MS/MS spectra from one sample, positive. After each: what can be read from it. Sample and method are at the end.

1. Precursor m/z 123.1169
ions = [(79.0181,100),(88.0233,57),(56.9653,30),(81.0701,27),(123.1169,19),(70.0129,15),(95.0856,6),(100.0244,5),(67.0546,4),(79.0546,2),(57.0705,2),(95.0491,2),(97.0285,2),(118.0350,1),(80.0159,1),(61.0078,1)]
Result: Ion formula probably C9H15+. Much of the strong signal is not assigned to this ion. RT 1.8 min.

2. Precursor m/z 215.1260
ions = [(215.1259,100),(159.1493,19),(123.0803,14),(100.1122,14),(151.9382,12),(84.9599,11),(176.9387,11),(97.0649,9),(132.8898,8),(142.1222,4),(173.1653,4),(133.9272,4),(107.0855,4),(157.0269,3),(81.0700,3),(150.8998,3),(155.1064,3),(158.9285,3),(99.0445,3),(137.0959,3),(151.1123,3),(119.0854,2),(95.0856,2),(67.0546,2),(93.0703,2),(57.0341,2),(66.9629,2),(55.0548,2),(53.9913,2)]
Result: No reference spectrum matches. No formula scored well. Low-mass fragments fit 107.0855 C8H11+, 95.0856 C7H11+, 81.0700 C6H9+. RT 1.8 min.

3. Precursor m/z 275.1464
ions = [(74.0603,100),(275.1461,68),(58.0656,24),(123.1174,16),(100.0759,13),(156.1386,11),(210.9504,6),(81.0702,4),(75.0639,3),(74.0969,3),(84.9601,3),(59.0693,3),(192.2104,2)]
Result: Ion formula probably C11H24NaO6+. This ion alone may not settle the call. RT 1.7 min.

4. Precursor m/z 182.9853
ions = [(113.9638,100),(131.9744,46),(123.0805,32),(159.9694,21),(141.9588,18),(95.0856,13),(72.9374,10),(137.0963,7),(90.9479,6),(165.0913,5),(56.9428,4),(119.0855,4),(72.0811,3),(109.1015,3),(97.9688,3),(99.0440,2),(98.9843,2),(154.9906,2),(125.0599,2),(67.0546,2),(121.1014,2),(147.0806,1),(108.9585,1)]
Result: Reads as inorganic or metal-containing ion. Confidence 0.80. RT 1.7 min.

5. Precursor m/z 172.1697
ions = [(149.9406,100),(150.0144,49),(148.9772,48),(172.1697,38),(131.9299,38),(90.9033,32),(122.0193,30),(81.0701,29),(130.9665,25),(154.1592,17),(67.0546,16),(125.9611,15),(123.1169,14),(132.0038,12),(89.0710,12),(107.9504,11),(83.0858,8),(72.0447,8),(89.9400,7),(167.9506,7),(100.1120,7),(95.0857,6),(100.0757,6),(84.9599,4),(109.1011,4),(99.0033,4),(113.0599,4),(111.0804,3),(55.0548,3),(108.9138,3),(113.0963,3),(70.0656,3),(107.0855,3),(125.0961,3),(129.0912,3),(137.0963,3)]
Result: C10H22NO+; most likely C10H21NO as [M+H]+. No structure assigned. Much of the strong signal is not assigned to this ion. RT 1.8 min.

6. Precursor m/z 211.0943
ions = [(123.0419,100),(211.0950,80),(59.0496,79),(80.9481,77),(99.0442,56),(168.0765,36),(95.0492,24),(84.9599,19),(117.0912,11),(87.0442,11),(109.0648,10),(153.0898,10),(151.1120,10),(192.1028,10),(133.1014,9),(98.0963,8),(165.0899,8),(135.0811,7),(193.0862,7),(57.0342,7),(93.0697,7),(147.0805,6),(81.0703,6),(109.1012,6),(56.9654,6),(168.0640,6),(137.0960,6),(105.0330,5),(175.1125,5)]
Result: C9H16NaO4+; most likely C9H16O4 as [M+Na]+. No structure assigned. Confidence 0.75. RT 1.7 min.
Peak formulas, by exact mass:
- 57.0342 C3H5O+
- 59.0496 C3H7O+
- 81.0703 C6H9+
- 87.0442 C4H7O2+
- 93.0697 C7H9+
- 95.0492 C6H7O+
- 99.0442 C5H7O2+
- 105.0330 C7H5O+
- 109.0648 C7H9O+
- 109.1012 C8H13+
- 117.0912 C6H13O2+ (C3H3NaO2 lost)
- 123.0419 C5H8NaO2+ (C4H8O2 lost)
- 135.0811 C9H11O+ (H5NaO3 lost)
- 137.0960 C9H13O+ (H3NaO3 lost)
- 211.0950 C9H16NaO4+ (precursor)

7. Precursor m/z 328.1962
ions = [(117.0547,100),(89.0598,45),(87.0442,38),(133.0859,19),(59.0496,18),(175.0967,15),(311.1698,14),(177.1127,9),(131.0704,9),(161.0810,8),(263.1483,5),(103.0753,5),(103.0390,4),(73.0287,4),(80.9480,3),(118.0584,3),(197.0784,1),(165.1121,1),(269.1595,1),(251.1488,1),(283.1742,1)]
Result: [M+NH4]+ of C13H26O8, probably COC(=O)COCCOCCOCCOCCOCCO. Class: Carboxylic acids and derivatives. Confidence 0.71. RT 1.8 min.
Peak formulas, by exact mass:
- 59.0496 C3H7O+
- 87.0442 C4H7O2+
- 89.0598 C4H9O2+ (piece *CCOCCO)
- 103.0753 C5H11O2+
- 117.0547 C5H9O3+
- 131.0704 C6H11O3+
- 133.0859 C6H13O3+ (piece *CCOCCOCCO)
- 161.0810 C7H13O4+
- 175.0967 C8H15O4+
- 177.1127 C8H17O4+ (piece *CCOCCOCCOCCO)
- 263.1483 C12H23O6+ (CH7NO2 lost)
- 311.1698 C13H27O8+ (NH3 lost)
Ranked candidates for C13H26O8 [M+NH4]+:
- COC(=O)COCCOCCOCCOCCOCCO, p=71%
- something else, p=29%

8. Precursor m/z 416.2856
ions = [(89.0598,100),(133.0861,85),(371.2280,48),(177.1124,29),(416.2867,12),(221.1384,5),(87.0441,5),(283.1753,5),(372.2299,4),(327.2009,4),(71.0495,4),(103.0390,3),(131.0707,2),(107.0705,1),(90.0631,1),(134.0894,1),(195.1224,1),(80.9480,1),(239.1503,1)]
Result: C18H42NO9+; most likely C18H38O9 as [M+NH4]+. No structure assigned. Confidence 0.84. RT 1.8 min.
Peak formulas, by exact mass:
- 87.0441 C4H7O2+
- 89.0598 C4H9O2+
- 133.0861 C6H13O3+
- 177.1124 C8H17O4+
- 221.1384 C10H21O5+
- 283.1753 C12H27O7+
- 327.2009 C14H31O8+ (C4H11NO lost)
- 371.2280 C16H35O9+ (C2H7N lost)
- 416.2867 C18H42NO9+ (precursor)
Ranked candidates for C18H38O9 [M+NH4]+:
- 3,6,9,12,15,18,21,24-octaoxahexacosan-1-ol, CCOCCOCCOCCOCCOCCOCCOCCOCCO, p=41%
- something else, p=59%

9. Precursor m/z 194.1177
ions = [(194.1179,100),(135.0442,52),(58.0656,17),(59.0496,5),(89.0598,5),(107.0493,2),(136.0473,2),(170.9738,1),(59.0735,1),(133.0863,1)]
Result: C11H16NO2+; most likely C11H16NO2 as [M]+. No structure assigned. Confidence 0.87. RT 1.8 min.
Peak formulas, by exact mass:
- 58.0656 C3H8N+
- 59.0496 C3H7O+
- 107.0493 C7H7O+ (C4H9NO lost)
- 135.0442 C8H7O2+ (C3H9N lost)
- 194.1179 C11H16NO2+ (precursor)
Ranked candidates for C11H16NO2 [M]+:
- (4-carboxyphenyl)methyl-trimethylazanium, C[N+](C)(C)Cc1ccc(C(=O)O)cc1, p=57%
- (3-carboxyphenyl)methyl-trimethylazanium, C[N+](C)(C)Cc1cccc(C(=O)O)c1, p=6%
- something else, p=37%

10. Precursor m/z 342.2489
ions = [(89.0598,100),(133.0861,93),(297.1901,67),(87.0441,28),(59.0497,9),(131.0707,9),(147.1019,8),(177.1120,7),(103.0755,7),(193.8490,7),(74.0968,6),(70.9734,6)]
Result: C15H36NO7+; most likely C15H32O7 as [M+NH4]+. No structure assigned. Confidence 0.78. RT 1.7 min.
Peak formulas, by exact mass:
- 59.0497 C3H7O+
- 87.0441 C4H7O2+
- 89.0598 C4H9O2+
- 103.0755 C5H11O2+
- 131.0707 C6H11O3+
- 133.0861 C6H13O3+
- 147.1019 C7H15O3+
- 177.1120 C8H17O4+
- 297.1901 C13H29O7+ (C2H7N lost)

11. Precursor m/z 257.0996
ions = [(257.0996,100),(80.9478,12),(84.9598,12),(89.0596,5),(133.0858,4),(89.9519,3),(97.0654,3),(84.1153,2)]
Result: Ion formula probably C10H18NaO6+. This ion alone may not settle the call. RT 1.7 min.

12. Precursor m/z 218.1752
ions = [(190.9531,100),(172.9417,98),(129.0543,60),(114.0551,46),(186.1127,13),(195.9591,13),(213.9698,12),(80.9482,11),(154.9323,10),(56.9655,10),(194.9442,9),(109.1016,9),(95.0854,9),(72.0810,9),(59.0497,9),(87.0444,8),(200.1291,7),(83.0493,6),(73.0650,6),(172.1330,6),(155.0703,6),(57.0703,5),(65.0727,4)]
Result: Ion formula probably C11H24NO3+. Much of the strong signal is not assigned to this ion. RT 1.8 min.

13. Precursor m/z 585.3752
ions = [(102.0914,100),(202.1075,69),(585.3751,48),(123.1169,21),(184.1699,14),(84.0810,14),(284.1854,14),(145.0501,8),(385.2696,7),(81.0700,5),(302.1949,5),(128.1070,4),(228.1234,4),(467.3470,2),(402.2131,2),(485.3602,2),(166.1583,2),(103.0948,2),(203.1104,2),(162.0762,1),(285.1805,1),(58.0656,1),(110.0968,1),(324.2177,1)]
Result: Ion formula probably C30H53N2O9+. Confidence 0.69. RT 1.7 min.
Peak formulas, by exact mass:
- 81.0700 C6H9+
- 84.0810 C5H10N+
- 102.0914 C5H12NO+
- 123.1169 C9H15+
- 128.1070 C7H14NO+
- 145.0501 C6H9O4+
- 184.1699 C11H22NO+
- 202.1075 C9H16NO4+
- 284.1854 C15H26NO4+
- 302.1949 C15H28NO5+
- 385.2696 C20H37N2O5+
- 585.3751 C30H53N2O9+ (precursor)
Ranked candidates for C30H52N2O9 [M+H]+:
- CC1(C)CC(OC(=O)CCC(=O)OC2CC(C)(C)N(CCOC(=O)CCC(=O)O)C(C)(C)C2)CC(C)(C)N1CCO (in silico), p=10%
- something else, p=90%

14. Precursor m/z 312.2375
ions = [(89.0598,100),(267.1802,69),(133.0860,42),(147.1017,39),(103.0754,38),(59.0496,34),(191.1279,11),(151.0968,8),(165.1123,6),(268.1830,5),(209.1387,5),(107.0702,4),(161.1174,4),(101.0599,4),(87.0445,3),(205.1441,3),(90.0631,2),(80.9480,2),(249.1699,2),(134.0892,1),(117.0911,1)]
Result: Ion formula probably C14H34NO6+. The call may need more than this one scan. Confidence 0.54. RT 1.8 min.
Peak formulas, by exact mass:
- 59.0496 C3H7O+
- 89.0598 C4H9O2+
- 103.0754 C5H11O2+
- 133.0860 C6H13O3+
- 147.1017 C7H15O3+
- 151.0968 C6H15O4+
- 165.1123 C7H17O4+
- 209.1387 C9H21O5+
- 267.1802 C12H27O6+ (C2H7N lost)

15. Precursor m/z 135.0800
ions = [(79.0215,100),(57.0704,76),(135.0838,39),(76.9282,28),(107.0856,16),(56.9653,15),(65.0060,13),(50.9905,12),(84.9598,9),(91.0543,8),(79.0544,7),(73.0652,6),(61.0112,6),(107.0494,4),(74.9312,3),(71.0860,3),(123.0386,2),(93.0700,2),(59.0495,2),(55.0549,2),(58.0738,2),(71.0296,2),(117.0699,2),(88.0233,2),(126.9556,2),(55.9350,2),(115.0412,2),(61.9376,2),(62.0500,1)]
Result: Ion formula C9H11O+; adduct and structure open. A better scan would help confirm this. Much of the strong signal is not assigned to this ion. RT 1.8 min.

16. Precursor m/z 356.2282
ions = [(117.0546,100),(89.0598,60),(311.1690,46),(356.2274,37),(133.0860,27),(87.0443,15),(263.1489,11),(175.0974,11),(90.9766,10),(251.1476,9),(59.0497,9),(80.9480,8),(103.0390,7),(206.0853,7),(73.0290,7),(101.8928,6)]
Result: Ion formula probably C15H34NO8+. Confidence 0.77. RT 1.8 min.
Peak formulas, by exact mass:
- 59.0497 C3H7O+
- 73.0290 C3H5O2+
- 87.0443 C4H7O2+
- 89.0598 C4H9O2+
- 103.0390 C4H7O3+
- 117.0546 C5H9O3+
- 133.0860 C6H13O3+
- 175.0974 C8H15O4+
- 263.1489 C12H23O6+ (C3H11NO2 lost)
- 311.1690 C13H27O8+ (C2H7N lost)
- 356.2274 C15H34NO8+ (precursor)
Ranked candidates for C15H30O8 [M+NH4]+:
- CCOCCOCCOCCOCCOCCOCC(=O)OC, p=26%
- CCOC(=O)CCOCCOCCOCCOCCOCCO, p=7%
- something else, p=67%

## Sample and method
Source given for the study: environmental samples
MS platform: Q Exactive
Preparation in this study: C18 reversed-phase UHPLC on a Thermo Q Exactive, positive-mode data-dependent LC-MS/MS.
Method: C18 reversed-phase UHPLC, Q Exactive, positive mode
Dataset: EMP 500 Metabolomics
